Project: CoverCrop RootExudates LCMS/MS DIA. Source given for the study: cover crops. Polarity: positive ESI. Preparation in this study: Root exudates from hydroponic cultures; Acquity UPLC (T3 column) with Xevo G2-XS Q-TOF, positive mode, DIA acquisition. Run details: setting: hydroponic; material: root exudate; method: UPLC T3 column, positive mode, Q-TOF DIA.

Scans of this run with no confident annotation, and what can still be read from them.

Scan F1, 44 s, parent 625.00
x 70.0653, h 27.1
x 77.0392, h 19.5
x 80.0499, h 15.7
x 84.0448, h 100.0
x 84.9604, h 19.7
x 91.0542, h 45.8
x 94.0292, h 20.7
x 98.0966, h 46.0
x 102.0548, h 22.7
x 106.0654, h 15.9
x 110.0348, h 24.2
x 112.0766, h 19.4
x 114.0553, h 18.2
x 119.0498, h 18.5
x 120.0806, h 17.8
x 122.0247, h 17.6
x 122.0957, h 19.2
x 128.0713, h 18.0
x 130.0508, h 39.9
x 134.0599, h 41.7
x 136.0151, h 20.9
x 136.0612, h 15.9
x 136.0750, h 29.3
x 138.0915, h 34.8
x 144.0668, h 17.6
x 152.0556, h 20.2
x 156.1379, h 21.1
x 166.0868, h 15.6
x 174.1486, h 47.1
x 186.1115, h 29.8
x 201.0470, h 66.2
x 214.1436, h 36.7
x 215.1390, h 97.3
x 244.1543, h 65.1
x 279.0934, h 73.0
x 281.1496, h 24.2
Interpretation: Reads as inorganic or metal-containing ion. A better scan would help confirm this. (p = 0.78)

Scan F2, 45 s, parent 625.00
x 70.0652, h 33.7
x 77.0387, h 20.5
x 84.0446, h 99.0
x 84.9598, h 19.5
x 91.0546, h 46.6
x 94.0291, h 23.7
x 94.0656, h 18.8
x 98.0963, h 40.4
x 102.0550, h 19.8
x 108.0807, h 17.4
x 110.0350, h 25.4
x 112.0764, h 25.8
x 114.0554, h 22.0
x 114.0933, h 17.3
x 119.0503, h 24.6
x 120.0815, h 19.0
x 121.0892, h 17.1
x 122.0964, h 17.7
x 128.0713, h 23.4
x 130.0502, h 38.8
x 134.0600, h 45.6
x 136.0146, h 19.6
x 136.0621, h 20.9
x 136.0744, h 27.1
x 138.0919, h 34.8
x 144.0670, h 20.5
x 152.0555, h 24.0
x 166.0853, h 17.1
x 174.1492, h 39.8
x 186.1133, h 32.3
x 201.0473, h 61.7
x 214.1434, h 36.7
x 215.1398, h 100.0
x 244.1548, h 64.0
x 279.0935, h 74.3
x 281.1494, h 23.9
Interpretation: Reads as inorganic or metal-containing ion. A better scan would help confirm this. (p = 0.78)

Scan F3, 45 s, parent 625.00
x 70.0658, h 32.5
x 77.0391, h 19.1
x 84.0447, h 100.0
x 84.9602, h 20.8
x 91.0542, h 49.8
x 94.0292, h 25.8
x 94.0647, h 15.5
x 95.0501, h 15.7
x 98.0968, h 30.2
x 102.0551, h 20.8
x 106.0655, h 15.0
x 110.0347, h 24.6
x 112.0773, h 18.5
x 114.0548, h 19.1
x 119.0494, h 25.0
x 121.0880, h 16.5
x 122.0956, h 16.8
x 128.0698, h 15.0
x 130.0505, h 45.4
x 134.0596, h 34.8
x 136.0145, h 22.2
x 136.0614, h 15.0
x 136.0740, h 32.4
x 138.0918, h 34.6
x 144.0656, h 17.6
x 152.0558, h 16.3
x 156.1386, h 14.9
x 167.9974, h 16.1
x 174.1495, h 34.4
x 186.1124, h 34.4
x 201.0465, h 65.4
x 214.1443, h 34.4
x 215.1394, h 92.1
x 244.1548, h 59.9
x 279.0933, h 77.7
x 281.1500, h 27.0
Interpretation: Reads as inorganic or metal-containing ion. A better scan would help confirm this. (p = 0.78)
